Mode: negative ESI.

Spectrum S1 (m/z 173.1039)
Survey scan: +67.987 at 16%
strong (>30%): 131.0818 [C5H11N2O2- (loss of CH2N2)]
medium (5-30%): 104.9946 93.0336 154.9463 128.8770 173.1039 [C6H13N4O2- (precursor)] 132.9899 128.9273 60.0870 65.0258
-> [M-H]- of C6H14N4O2; best candidate, uncertain: Arginine, NC(N)=NCCCC(N)C(=O)O. It comes off at 23 s. CE 57.
Chance of each structure for C6H14N4O2 [M-H]-: 63% Arginine, NC(N)=NCCCC(N)C(=O)O; 37% other

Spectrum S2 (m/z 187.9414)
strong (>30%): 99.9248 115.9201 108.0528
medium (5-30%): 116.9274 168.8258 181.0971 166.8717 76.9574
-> Likely inorganic or metal-containing ion. It comes off at 23 s. CE 57.

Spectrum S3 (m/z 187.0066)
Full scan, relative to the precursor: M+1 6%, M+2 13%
strong (>30%): 107.0494 [C7H7O- (loss of SO3)] 187.0068 [C7H7O4S- (precursor)]
medium (5-30%): 79.9565
weak (<5%): 80.9640 [HO3S-] 92.9948 52.0029 116.9945 117.0816 144.0968 83.8777
-> Likely p-Cresol sulfate, Cc1ccc(OS(=O)(=O)O)cc1 (C7H8O4S, [M-H]-). It comes off at 23 s. CE 57.
Chance of each structure for C7H8O4S [M-H]-: 73% p-Cresol sulfate, Cc1ccc(OS(=O)(=O)O)cc1; 5% o-cresol sulfate, Cc1ccccc1OS(=O)(=O)O; 22% other

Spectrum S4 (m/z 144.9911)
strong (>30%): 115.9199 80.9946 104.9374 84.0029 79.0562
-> Tentative composition C3HF4O2-. Much of the strong signal is not assigned to this ion. The spectrum may be mixed. It comes off at 23 s. CE 57.

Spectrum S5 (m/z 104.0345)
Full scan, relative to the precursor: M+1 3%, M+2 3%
strong (>30%): 74.0239 [C2H4NO2- (loss of CH2O)] 72.0082 [C2H2NO2- (loss of CH4O)] 104.0343 [C3H6NO3- (precursor)]
medium (5-30%): 64.8879
-> Tentative composition C3H6NO3-. It comes off at 24 s. CE 57.

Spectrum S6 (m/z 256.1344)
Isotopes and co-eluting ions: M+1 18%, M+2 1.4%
strong (>30%): 142.0655 [C10H8N-] 256.1345 [C16H18NO2- (precursor)]
medium (5-30%): 108.0809 [C7H10N-]
weak (<5%): 147.8075 59.9108 84.0079 [C3H2NO2-]
-> C16H18NO2-; most likely C16H19NO2 as [M-H]-. No structure assigned. It comes off at 24 s. CE 57.

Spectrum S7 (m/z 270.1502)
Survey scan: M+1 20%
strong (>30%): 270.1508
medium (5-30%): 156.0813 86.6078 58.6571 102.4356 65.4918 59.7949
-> Tentative composition C17H20NO2-. This scan alone may not settle the call. It comes off at 25 s. CE 57.

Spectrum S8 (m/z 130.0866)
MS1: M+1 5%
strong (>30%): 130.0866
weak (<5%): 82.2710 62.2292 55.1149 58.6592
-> Tentative composition C6H12NO2-. This scan alone may not settle the call. It comes off at 25 s. CE 57.

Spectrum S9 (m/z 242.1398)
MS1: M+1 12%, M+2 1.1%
strong (>30%): 198.1497 [C11H20NO2- (loss of CO2)]
medium (5-30%): 162.0556 [C9H8NO2- (loss of C3H12O2)] 225.1493 181.1595 170.1545 [C10H20NO- (loss of C2O3)] 242.1422
weak (<5%): 147.0318 156.0815 [C11H10N- (loss of CH10O4)] 198.1286 78.9580
-> Tentative composition C12H20NO4-. It comes off at 25 s. CE 57.

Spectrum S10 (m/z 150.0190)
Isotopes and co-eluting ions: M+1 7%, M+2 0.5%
strong (>30%): 123.0080 150.0187 [C7H4NO3- (precursor)]
medium (5-30%): 108.0444 95.0128 [C5H3O2- (loss of C2HNO)] 109.0157 122.0320
weak (<5%): 94.0289 [C5H4NO- (loss of C2O2)] 107.0365 85.0994 54.0551
-> Tentative composition C7H4NO3-. It comes off at 25 s. CE 57.
Chance of each structure for C7H5NO3 [M-H]-: 7% N-(3,6-dioxocyclohexa-1,4-dien-1-yl)formamide, O=CNC1=CC(=O)C=CC1=O; 6% 1,3-benzoxazole-4,7-diol, Oc1ccc(O)c2ocnc12; 5% O=CNC1=CC(=O)C(=O)C=C1 (in silico); 3% 1,3-benzoxazole-6,7-diol, Oc1ccc2ncoc2c1O; 79% other

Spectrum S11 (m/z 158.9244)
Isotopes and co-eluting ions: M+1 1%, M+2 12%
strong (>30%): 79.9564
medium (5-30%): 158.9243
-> Likely (sulfodisulfanyl)methane, CSSS(=O)(=O)O (CH4O3S3, [M-H]-). It comes off at 26 s. CE 57.
Chance of each structure for CH4O3S3 [M-H]-: 74% (sulfodisulfanyl)methane, CSSS(=O)(=O)O; 26% other

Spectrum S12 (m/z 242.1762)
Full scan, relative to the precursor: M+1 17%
strong (>30%): 242.1762 [C13H24NO3- (precursor)]
medium (5-30%): 162.0556 225.1495 [C13H21O3- (loss of NH3)] 198.1500 [C11H20NO2- (loss of C2H4O)] 181.1587 [C12H21O- (loss of CH3NO2)] 147.0322
weak (<5%): 224.1658 [C13H22NO2- (loss of H2O)] 78.9581 79.9563 118.0295
-> Tentative composition C13H24NO3-. This scan alone may not settle the call. It comes off at 26 s. CE 57.

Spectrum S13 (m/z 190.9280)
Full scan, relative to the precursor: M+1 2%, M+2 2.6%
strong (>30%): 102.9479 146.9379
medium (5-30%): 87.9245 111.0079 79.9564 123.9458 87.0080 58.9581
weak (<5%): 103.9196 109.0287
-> Likely inorganic or metal-containing ion. It comes off at 26 s. CE 57.

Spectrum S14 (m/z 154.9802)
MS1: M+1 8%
strong (>30%): 154.9802 [C6H3O3S- (precursor)] 70.9953 [C3H3S- (loss of C3O3)] 126.9849 [C5H3O2S- (loss of CO)]
medium (5-30%): 98.9899 [C4H3OS- (loss of C2O2)] 95.0128 [C5H3O2- (loss of COS)] 56.9794 [C2HS- (loss of C4H2O3)]
-> C6H3O3S-; most likely C6H4O3S as [M-H]-. No structure assigned. It comes off at 27 s. CE 57.
Chance of each structure for C6H4O3S [M-H]-: 19% 2-hydroxy-6-sulfanylcyclohexa-2,5-diene-1,4-dione, O=C1C=C(O)C(=O)C(S)=C1; 19% 2-hydroxy-3-sulfanylcyclohexa-2,5-diene-1,4-dione, O=C1C=CC(=O)C(S)=C1O; 4% thieno[3,2-b]furan-2,5-diol, Oc1cc2sc(O)cc2o1; 58% other

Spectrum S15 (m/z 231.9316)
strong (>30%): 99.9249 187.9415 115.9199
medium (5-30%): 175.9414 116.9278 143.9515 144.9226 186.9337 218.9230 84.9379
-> Likely inorganic or metal-containing ion. It comes off at 27 s. CE 57.

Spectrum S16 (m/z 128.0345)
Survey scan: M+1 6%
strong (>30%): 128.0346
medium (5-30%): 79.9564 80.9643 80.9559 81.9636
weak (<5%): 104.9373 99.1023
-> Tentative composition C5H6NO3-. It comes off at 27 s. CE 57.

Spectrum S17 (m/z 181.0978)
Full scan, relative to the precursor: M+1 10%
strong (>30%): 137.0348 [C6H5N2O2- (loss of C3H8)] 181.0980 [C9H13N2O2- (precursor)] 92.9190 137.0711 [C7H9N2O- (loss of C2H4O)] 136.9092
medium (5-30%): 149.0239 121.0287 [C7H5O2- (loss of C2H8N2)] 68.9949 170.0318 93.0337 [C6H5O- (loss of C3H8N2O)]
-> C9H13N2O2-; most likely C9H14N2O2 as [M-H]-. No structure assigned. It comes off at 27 s. CE 57.
Chance of each structure for C9H14N2O2 [M-H]-: 26% 5-pentan-2-yl-1H-pyrimidine-2,4-dione, CCCC(C)c1c[nH]c(=O)[nH]c1=O; 7% CCC1(CC)C(=O)NC(=O)N=C1C (in silico); 5% 6-methyl-5-(2-methylpropyl)-1H-pyrimidine-2,4-dione, Cc1[nH]c(=O)[nH]c(=O)c1CC(C)C; 3% 5,5-diethyl-2-methyl-1H-pyrimidine-4,6-dione, CCC1(CC)C(=O)N=C(C)NC1=O; 59% other

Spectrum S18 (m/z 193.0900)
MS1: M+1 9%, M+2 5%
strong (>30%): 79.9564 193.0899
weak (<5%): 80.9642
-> [M-H]- of C8H18O3S; best candidate, uncertain: octane-1-sulfonic acid, CCCCCCCCS(=O)(=O)O. Class: Organic sulfonic acids and derivatives. It comes off at 27 s. CE 57.
Chance of each structure for C8H18O3S [M-H]-: 69% octane-1-sulfonic acid, CCCCCCCCS(=O)(=O)O; 31% other

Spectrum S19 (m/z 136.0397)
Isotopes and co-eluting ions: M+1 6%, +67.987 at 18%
strong (>30%): 92.0497 [C6H6N- (loss of CO2)] 136.0397 [C7H6NO2- (precursor)]
medium (5-30%): 94.0290 [C5H4NO- (loss of C2H2O)]
weak (<5%): 108.0446 [C6H6NO- (loss of CO)]
-> C7H6NO2-; most likely C7H7NO2 as [M-H]-. No structure assigned. It comes off at 28 s. CE 57.
Chance of each structure for C7H7NO2 [M-H]-: 37% 3-Pyridylacetic acid, O=C(O)Cc1cccnc1; 8% 2-Pyridylacetic acid, O=C(O)Cc1ccccn1; 55% other

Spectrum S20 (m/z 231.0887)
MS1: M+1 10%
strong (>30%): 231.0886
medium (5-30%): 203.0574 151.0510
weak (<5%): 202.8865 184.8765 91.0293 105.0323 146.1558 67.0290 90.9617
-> Tentative composition C11H11N4O2-. This scan alone may not settle the call. It comes off at 28 s. CE 57.

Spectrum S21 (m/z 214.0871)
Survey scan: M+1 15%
strong (>30%): 66.0340 [C4H4N-] 170.1177 214.0877 [C13H12NO2- (precursor)]
medium (5-30%): 130.0864 177.9021 78.9581 147.0442 [C9H7O2- (loss of C4H5N)] 94.0831
-> Likely 3-phenyl-2-pyrrolylpropanoic acid, O=C(O)C(Cc1ccccc1)n1cccc1 (C13H13NO2, [M-H]-). It comes off at 28 s. CE 57.
Chance of each structure for C13H13NO2 [M-H]-: 79% 3-phenyl-2-pyrrolylpropanoic acid, O=C(O)C(Cc1ccccc1)n1cccc1; 21% other

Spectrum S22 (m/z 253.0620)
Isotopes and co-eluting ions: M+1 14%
strong (>30%): 209.0717 [C13H9N2O- (loss of CO2)] 167.0610 [C11H7N2- (loss of C3H2O3)]
medium (5-30%): 253.0614 [C14H9N2O3- (precursor)] 140.0496 [C10H6N-]
weak (<5%): 182.0607 139.0414 154.9799 165.0454
-> [M-H]- of C14H10N2O3; best candidate, uncertain: 9H-Pyrido(3,4-b)indole-3-carboxylic acid, 1-acetyl-, CC(=O)c1nc(C(=O)O)cc2c1[nH]c1ccccc12. Class: Harmala alkaloids. It comes off at 28 s. CE 57.
Chance of each structure for C14H10N2O3 [M-H]-: 65% 9H-Pyrido(3,4-b)indole-3-carboxylic acid, 1-acetyl-, CC(=O)c1nc(C(=O)O)cc2c1[nH]c1ccccc12; 6% 1-acetylpyrido[3,4-b]indole-1-carboxylic acid, CC(=O)C1(C(=O)O)N=CC=C2C1=Nc1ccccc12; 3% 6-acetyl-9H-pyrido[3,4-b]indole-3-carboxylic acid, CC(=O)c1ccc2[nH]c3cnc(C(=O)O)cc3c2c1; 26% other

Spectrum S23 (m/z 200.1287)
strong (>30%): 156.1023 [C8H14NO2- (loss of C2H4O)]
medium (5-30%): 130.0866 [C6H12NO2- (loss of C4H6O)] 128.1073 [C7H14NO- (loss of C3H4O2)] 200.1288 [C10H18NO3- (precursor)]
weak (<5%): 82.0652 156.1377
-> C10H18NO3-; most likely C10H19NO3 as [M-H]-. No structure assigned. The spectrum may be mixed. It comes off at 29 s. CE 57.

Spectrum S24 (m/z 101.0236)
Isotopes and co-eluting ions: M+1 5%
strong (>30%): 101.0235 [C4H5O3- (precursor)] 57.0335 [C3H5O- (loss of CO2)]
medium (5-30%): 60.0737
-> Composition C4H5O3-; not identified further. This scan alone may not settle the call. It comes off at 29 s. CE 57.

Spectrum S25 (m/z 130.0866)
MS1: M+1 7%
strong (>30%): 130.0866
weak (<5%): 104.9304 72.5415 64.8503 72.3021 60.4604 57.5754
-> Tentative composition C6H12NO2-. This scan alone may not settle the call. It comes off at 29 s. CE 57.

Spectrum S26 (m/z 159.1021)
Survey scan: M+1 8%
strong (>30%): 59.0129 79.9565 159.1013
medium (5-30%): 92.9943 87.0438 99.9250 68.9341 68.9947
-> Composition C8H15O3-; not identified further. It comes off at 30 s. CE 57.

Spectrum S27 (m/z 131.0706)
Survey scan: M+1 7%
strong (>30%): 85.0650 [C5H9O- (loss of CH2O2)] 131.0707 [C6H11O3- (precursor)] 59.0129 [C2H3O2- (loss of C4H8O)]
weak (<5%): 108.3682 81.5562 52.1952 108.1983 66.7532
-> Composition C6H11O3-; not identified further. It comes off at 30 s. CE 57.

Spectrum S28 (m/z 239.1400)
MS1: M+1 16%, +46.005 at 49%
strong (>30%): 239.1398 [C12H19N2O3- (precursor)] 195.1504 [C11H19N2O- (loss of CO2)]
medium (5-30%): 159.0112 177.4231 74.7343 87.7808
-> Tentative composition C12H19N2O3-. This scan alone may not settle the call. It comes off at 30 s. CE 57.

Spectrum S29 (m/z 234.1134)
strong (>30%): 190.0870 [C11H12NO2- (loss of C2H4O)] 234.1136 [C13H16NO3- (precursor)] 164.0711 [C9H10NO2- (loss of C4H6O)] 86.0240 [C3H4NO2-]
medium (5-30%): 147.0443 [C9H7O2- (loss of C4H9NO)] 86.0604 [C4H8NO-] 91.0544 [C7H7-] 98.0603 [C5H8NO-]
weak (<5%): 72.0082 190.1072
-> Likely Phe-C4:0, CCCC(=O)NC(Cc1ccccc1)C(=O)O (C13H17NO3, [M-H]-). The spectrum may be mixed. It comes off at 31 s. CE 57.
Chance of each structure for C13H17NO3 [M-H]-: 76% Phe-C4:0, CCCC(=O)NC(Cc1ccccc1)C(=O)O; 10% 2-(2-methylpropanoylamino)-3-phenylpropanoic acid, CC(C)C(=O)NC(Cc1ccccc1)C(=O)O; 14% other

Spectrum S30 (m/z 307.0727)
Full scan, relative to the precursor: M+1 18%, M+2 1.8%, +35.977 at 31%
strong (>30%): 233.0719 [C15H9N2O- (loss of C2H2O3)] 263.0826 [C16H11N2O2- (loss of CO2)] 307.0726 [C17H11N2O4- (precursor)] 205.0768 [C14H9N2-]
medium (5-30%): 165.0453 191.0609 [C13H7N2-] 204.0687 167.0609 [C11H7N2-]
weak (<5%): 263.1143 245.0710 [C16H9N2O- (loss of CH2O3)]
-> Likely Flazin, O=C(O)c1cc2c([nH]c3ccccc32)c(-c2ccc(CO)o2)n1 (C17H12N2O4, [M-H]-). Class: Harmala alkaloids. It comes off at 31 s. CE 57.
Chance of each structure for C17H12N2O4 [M-H]-: 75% Flazin, O=C(O)c1cc2c([nH]c3ccccc32)c(-c2ccc(CO)o2)n1; 25% other

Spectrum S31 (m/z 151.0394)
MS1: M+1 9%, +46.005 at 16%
strong (>30%): 107.0494 [C7H7O- (loss of CO2)]
medium (5-30%): 151.0391 [C8H7O3- (precursor)]
weak (<5%): 106.0417 107.0288
-> C8H7O3-; most likely C8H8O3 as [M-H]-. No structure assigned. It comes off at 32 s. CE 57.
Chance of each structure for C8H8O3 [M-H]-: 28% 4-hydroxy-3-methylbenzoic acid, Cc1cc(C(=O)O)ccc1O; 6% 3-Methylsalicylic acid, Cc1cccc(C(=O)O)c1O; 6% 2-Hydroxyphenylacetic acid, O=C(O)Cc1ccccc1O; 5% 6-Methylsalicylic acid, Cc1cccc(O)c1C(=O)O; 5% 5-Methylsalicylic acid, Cc1ccc(O)c(C(=O)O)c1; 50% other

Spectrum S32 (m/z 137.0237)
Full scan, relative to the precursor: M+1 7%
strong (>30%): 93.0337 [C6H5O- (loss of CO2)]
medium (5-30%): 137.0236 [C7H5O3- (precursor)]
weak (<5%): 65.0385
-> [M-H]- of C7H6O3; best candidate, uncertain: Salicylic acid, O=C(O)c1ccccc1O. It comes off at 32 s. CE 57.
Chance of each structure for C7H6O3 [M-H]-: 54% Salicylic acid, O=C(O)c1ccccc1O; 13% 4-Hydroxybenzoic acid, O=C(O)c1ccc(O)cc1; 4% 5-oxocyclohexa-1,3-diene-1-carboxylic acid, O=C1C=CC=C(C(=O)O)C1; 29% other

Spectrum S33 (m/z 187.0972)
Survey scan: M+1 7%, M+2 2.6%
strong (>30%): 125.0964 [C8H13O- (loss of CH2O3)] 187.0970 [C9H15O4- (precursor)] 143.0901
medium (5-30%): 131.0901 97.0651 [C6H9O- (loss of C3H6O3)] 116.0710 117.0742 130.0867 116.9947
weak (<5%): 99.9247
-> Likely Azelaic acid, O=C(O)CCCCCCCC(=O)O (C9H16O4, [M-H]-). Class: Fatty Acyls. It comes off at 32 s. CE 57.
Chance of each structure for C9H16O4 [M-H]-: 72% Azelaic acid, O=C(O)CCCCCCCC(=O)O; 8% 3,4-dimethylheptanedioic acid, CC(CCC(=O)O)C(C)CC(=O)O; 7% 3-ethylheptanedioic acid, CCC(CCCC(=O)O)CC(=O)O; 13% other

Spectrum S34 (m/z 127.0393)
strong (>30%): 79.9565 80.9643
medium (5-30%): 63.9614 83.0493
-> Likely inorganic or metal-containing ion. The spectrum may be mixed. It comes off at 32 s. CE 57.

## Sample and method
Instrument: Thermo Q Exactive HF hybrid Orbitrap
Study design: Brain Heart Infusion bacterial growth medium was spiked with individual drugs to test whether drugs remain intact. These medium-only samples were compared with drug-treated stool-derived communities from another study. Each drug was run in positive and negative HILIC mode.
Material: bacterial growth medium
Treatment: Carisoprodol
Dose: 20 µM
Run type: medium control
Medium: Brain Heart Infusion
Project: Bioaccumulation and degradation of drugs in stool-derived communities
